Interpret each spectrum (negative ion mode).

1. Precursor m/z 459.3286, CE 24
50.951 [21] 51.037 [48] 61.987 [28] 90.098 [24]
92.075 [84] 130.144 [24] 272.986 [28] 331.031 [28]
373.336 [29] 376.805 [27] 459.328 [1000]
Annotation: Ion formula C32H43O2-; adduct and structure open. Possibly formed in the source. Retention time: 727 s.

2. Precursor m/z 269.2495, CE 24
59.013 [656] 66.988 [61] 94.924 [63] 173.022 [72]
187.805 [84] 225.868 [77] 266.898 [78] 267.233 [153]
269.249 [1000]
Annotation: Tentative composition C17H33O2-. The spectrum may be mixed. Retention time: 728 s.

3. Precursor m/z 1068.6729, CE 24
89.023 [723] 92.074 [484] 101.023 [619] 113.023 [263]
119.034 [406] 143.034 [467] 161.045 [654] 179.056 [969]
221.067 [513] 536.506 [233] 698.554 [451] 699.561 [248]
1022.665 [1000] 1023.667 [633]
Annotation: Ion formula C53H98NO20-; adduct and structure open. Retention time: 729 s.

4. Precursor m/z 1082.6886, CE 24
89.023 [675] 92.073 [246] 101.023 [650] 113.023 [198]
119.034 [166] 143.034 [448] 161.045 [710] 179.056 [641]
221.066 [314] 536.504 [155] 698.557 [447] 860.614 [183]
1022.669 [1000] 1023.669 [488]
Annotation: Likely formula C52H97NO18 ([M+CH3COO]-, ion C54H100NO20-). Retention time: 729 s.

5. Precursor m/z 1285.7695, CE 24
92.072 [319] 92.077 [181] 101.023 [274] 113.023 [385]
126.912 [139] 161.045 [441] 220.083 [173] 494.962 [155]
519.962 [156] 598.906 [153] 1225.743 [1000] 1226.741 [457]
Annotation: Tentative composition C62H113N2O25-. Retention time: 729 s.
Annotated peaks: 92.072 C3H10NO2-; 220.083 C8H14NO6-; 494.962 C7H11O25-; 1225.743 C60H109N2O23- (C2H4O2 lost); 1226.741 C61H110O24-•

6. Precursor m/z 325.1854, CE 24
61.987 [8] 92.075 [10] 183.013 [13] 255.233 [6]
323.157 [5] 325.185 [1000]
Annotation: Ion formula C18H29O3S-; adduct and structure open. Retention time: 730 s.

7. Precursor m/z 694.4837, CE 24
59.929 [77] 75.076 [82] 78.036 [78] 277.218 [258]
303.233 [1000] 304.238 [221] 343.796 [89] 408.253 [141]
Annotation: Likely formula C39H70NO7P ([M-H]-, ion C39H69NO7P-). Likely class: Glycerophospholipids. Retention time: 731 s.
Annotated peaks: 277.218 C18H29O2-; 303.233 C20H31O2-; 408.253 C19H39NO6P-

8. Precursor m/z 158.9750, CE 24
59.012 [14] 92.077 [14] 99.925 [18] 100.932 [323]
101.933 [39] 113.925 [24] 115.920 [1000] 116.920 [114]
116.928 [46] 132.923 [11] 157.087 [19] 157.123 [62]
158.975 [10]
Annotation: Likely inorganic or metal-containing ion. Retention time: 731 s.

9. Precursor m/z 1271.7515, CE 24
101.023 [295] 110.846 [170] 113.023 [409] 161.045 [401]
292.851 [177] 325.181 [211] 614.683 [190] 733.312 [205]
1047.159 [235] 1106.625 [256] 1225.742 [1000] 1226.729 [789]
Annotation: Precursor loses CH3NO to 1226.729, CH2O2 to 1225.742. Formula: undetermined. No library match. Retention time: 732 s.

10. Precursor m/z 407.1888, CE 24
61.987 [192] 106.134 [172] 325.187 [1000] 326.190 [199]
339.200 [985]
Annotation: Tentative composition C20H32NaO5S-. Another ion of the same compound would help confirm this. Retention time: 733 s.

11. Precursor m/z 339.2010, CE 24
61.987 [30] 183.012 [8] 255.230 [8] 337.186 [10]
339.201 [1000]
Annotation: Tentative composition C19H31O3S-. Retention time: 734 s.

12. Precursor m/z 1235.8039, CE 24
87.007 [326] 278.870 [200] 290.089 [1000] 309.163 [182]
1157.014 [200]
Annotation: Tentatively GM3 d18:0/22:1, CCCCCCCCC=CCCCCCCCCCCCC(=O)NC(COC1OC(CO)C(OC2OC(CO)C(O)C(OC3(C(=O)O)CC(O)C(NC(C)=O)C(C(O)C(O)CO)O3)C2O)C(O)C1O)C(O)CCCCCCCCCCCCCCC or a related isomer (C63H116N2O21, [M-H]-). Retention time: 737 s.
Annotated peaks: 290.089 C11H16NO8-
Structure candidates for C63H116N2O21 [M-H]-, most likely first: GM3 d18:1/22:0, CCCCCCCCCCCCCC=CC(O)C(COC1OC(CO)C(OC2OC(CO)C(O)C(OC3(C(=O)O)CC(O)C(NC(C)=O)C(C(O)C(O)CO)O3)C2O)C(O)C1O)NC(=O)CCCCCCCCCCCCCCCCCCCCC (0.30); GM3 d20:1/20:0, CCCCCCCCCCCCCCCC=CC(O)C(COC1OC(CO)C(OC2OC(CO)C(O)C(OC3(C(=O)O)CC(O)C(NC(C)=O)C(C(O)C(O)CO)O3)C2O)C(O)C1O)NC(=O)CCCCCCCCCCCCCCCCCCC (0.17); GM3 d18:0/22:1, CCCCCCCCC=CCCCCCCCCCCCC(=O)NC(COC1OC(CO)C(OC2OC(CO)C(O)C(OC3(C(=O)O)CC(O)C(NC(C)=O)C(C(O)C(O)CO)O3)C2O)C(O)C1O)C(O)CCCCCCCCCCCCCCC (0.11); GM3 d20:0/20:1, CCCCCCCCC=CCCCCCCCCCC(=O)NC(COC1OC(CO)C(OC2OC(CO)C(O)C(OC3(C(=O)O)CC(O)C(NC(C)=O)C(C(O)C(O)CO)O3)C2O)C(O)C1O)C(O)CCCCCCCCCCCCCCCCC (0.08); other (0.34)

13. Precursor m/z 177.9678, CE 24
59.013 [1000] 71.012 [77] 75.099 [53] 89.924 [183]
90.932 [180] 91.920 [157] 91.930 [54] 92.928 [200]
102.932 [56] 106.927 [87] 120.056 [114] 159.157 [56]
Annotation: Likely inorganic or metal-containing ion. Retention time: 738 s.

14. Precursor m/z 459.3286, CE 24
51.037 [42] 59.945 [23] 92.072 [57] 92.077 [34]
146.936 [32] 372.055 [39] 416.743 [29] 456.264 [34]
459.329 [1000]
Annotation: Ion formula C32H43O2-; adduct and structure open. Possibly formed in the source. Retention time: 738 s.

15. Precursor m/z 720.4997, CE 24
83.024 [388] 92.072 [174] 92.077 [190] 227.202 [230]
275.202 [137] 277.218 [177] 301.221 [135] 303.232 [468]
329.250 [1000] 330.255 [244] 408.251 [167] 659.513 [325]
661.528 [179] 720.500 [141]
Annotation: Ion formula C41H71NO7P-; adduct and structure open. A better scan would help confirm this. Retention time: 738 s.

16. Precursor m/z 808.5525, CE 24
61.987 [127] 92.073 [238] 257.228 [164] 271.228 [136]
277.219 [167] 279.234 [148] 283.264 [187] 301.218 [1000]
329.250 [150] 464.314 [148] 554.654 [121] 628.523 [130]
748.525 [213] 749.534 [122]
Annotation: Tentative composition C45H79NO9P-. Retention time: 739 s.
Annotated peaks: 257.228 C19H29-; 271.228 C16H31O3-; 279.234 C18H31O2-; 301.218 C20H29O2-; 329.250 C22H33O2-; 464.314 C27H44O6-•

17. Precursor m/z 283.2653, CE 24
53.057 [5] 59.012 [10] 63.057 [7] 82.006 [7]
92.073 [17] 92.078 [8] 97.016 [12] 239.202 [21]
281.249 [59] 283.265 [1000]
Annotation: Ion formula C18H35O2-; adduct and structure open. Possibly formed in the source. Retention time: 740 s.

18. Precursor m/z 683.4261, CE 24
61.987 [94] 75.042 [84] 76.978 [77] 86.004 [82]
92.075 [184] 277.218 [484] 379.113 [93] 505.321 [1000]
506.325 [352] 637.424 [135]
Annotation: Ranked ion formulas (unconfirmed): C34H59N4O10-, score 0.28. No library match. Retention time: 740 s.

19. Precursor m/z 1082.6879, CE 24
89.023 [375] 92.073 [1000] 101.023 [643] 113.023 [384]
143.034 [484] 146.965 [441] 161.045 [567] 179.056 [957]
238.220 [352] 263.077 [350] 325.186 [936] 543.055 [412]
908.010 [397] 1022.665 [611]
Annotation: Tentative composition C54H100NO20-. Retention time: 740 s.

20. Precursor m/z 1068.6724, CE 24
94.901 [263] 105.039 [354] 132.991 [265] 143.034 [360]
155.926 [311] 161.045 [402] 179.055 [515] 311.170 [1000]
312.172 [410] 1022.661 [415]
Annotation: Tentative composition C53H98NO20-. Retention time: 740 s.

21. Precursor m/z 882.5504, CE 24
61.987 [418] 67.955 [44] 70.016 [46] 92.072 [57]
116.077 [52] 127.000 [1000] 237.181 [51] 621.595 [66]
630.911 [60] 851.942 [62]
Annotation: Tentative composition C45H82NNaO12P-. Another ion of the same compound would help confirm this. Retention time: 744 s.

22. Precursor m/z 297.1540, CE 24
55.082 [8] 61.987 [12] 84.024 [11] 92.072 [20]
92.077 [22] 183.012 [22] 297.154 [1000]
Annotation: Ion formula C16H25O3S-; adduct and structure open. Retention time: 745 s.

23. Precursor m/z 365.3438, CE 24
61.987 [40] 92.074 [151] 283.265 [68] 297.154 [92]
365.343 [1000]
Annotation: Ion formula C24H45O2-; adduct and structure open. Retention time: 747 s.

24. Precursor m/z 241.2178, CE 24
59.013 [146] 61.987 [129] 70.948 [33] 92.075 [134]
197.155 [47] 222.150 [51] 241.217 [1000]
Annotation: Tentative composition C15H29O2-. Possibly formed in the source. Retention time: 748 s.

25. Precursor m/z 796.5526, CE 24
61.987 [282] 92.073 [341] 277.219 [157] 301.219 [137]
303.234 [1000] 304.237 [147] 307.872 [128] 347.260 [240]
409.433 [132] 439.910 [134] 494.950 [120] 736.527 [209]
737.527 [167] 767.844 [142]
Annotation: Tentative composition C44H79NO9P-. Retention time: 751 s.

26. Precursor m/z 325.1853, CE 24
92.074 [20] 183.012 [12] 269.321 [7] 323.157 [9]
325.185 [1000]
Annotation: Ion formula C18H29O3S-; adduct and structure open. A better scan would help confirm this. Retention time: 752 s.

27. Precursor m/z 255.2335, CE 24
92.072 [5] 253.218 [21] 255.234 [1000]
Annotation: Tentative composition C16H31O2-. Possibly formed in the source. Retention time: 753 s.

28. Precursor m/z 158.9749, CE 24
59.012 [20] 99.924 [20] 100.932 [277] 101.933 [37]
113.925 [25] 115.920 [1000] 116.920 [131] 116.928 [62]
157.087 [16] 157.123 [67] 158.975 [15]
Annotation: Likely inorganic or metal-containing ion. Retention time: 753 s.

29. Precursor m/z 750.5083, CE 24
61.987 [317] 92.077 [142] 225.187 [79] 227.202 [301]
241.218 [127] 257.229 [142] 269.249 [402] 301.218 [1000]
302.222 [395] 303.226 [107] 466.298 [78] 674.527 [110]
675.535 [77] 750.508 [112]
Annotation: Tentative composition C42H73NO8P-. Likely class: Glycerophospholipids. Retention time: 754 s.
Annotated peaks: 225.187 C14H25O2-; 227.202 C14H27O2-; 241.218 C15H29O2-; 257.229 C19H29-; 269.249 C17H33O2-; 301.218 C20H29O2-; 750.508 C42H73NO8P- precursor

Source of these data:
Sample origin: Homo sapiens
Acquired on: Thermo Q Exactive Orbitrap
Preparation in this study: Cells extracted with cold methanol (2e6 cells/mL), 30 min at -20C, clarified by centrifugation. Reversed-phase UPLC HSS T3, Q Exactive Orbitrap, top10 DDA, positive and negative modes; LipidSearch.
Genotype: IFITM3 overexpression
Material: cultured cells
Strain: THP1
Sample: group: THP1 Oe-IFITM3; chromatography: Reversed phase; ACQUITY UPLC HSS T3 (150 x 2.1mm,1.8um)
Study: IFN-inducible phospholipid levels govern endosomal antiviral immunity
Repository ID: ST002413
